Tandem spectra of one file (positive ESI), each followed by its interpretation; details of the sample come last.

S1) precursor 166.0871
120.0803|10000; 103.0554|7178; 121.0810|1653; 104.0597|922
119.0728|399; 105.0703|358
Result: Best ion formula, uncertain: C9H12NO2+. A better scan would help confirm this. It comes off at 24 s.
Possible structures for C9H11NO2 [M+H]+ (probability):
- Phenylalanine, NC(Cc1ccccc1)C(=O)O (0.24)
- other (0.76)

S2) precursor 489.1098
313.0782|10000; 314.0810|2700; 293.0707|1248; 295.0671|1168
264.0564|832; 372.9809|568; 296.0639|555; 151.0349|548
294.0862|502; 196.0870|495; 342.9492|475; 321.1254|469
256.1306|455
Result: Neutral losses: C6H8O6 to 313.0782. Best ion formula, uncertain: C20H20F3N2O9+. Likely class: Organooxygen compounds. It comes off at 156 s.
Possible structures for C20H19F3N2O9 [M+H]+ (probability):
- Cc1c(Nc2ncc(O)cc2C(=O)OC2OC(C(=O)O)C(O)C(O)C2O)cccc1C(F)(F)F (0.14)
- other (0.86)

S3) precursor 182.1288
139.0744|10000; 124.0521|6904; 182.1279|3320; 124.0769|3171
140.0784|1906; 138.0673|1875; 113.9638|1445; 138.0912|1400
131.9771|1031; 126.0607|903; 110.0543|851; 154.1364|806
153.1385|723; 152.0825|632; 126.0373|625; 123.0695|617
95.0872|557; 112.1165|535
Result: Best ion formula, uncertain: C9H16N3O+. The call may need more than this one scan. It comes off at 161 s.

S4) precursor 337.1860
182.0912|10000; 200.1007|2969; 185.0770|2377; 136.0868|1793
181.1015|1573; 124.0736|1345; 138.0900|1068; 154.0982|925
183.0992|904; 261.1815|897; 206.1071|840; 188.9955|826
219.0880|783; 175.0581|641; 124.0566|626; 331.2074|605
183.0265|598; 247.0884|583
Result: Best ion formula, uncertain: C16H25N4O4+. It comes off at 178 s.

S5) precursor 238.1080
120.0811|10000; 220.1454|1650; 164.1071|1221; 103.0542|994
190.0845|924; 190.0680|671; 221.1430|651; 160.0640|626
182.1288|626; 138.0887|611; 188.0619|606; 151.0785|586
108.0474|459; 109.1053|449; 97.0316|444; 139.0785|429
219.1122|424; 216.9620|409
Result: Neutral losses: C2H2O3 to 164.1071. Assigned ions: 164.1071 C10H14NO+, 120.0811 C8H10N+, 103.0542 C8H7+. Tentatively N-lactoyl-phenylalanine, CC(O)C(=O)NC(Cc1ccccc1)C(=O)O or a related isomer (C12H15NO4, [M+H]+). It comes off at 185 s.
Possible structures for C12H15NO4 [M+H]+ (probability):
- N-lactoyl-phenylalanine, CC(O)C(=O)NC(Cc1ccccc1)C(=O)O (0.24)
- other (0.76)

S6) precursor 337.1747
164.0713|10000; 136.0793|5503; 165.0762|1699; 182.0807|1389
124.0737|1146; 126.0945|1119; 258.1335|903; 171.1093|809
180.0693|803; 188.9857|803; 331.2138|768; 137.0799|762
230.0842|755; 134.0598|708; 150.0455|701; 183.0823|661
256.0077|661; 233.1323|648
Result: Best ion formula, uncertain: C17H25N2O5+. It comes off at 205 s.

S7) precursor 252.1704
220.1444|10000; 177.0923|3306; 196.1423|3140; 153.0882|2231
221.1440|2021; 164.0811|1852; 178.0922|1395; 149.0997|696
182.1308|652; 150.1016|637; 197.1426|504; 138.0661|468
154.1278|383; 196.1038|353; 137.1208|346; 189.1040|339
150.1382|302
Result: Neutral losses: CH4O to 220.1444. Best ion formula, uncertain: C13H22N3O2+. A better scan would help confirm this. It comes off at 206 s.

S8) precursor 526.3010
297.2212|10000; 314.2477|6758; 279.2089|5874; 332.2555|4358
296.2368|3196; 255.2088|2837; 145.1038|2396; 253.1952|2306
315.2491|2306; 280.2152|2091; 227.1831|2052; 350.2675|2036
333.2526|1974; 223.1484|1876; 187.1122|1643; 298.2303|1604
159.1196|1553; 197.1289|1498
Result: Neutral losses: C6H8O6 to 350.2675. Peaks explained: 314.2477 C21H32NO+, 297.2212 C21H29O+, 279.2089 C21H27+. Best ion formula, uncertain: C27H44NO9+. Likely class: Steroids and steroid derivatives. It comes off at 207 s.

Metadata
Source given for the study: animalia
Instrument: maXis
Preparation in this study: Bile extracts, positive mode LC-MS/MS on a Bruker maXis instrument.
Material: bile
Method: positive mode LC-MS/MS, maXis
Project: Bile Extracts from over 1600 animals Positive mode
Keywords: Bile Acids, Animals, Bile Salts
Repository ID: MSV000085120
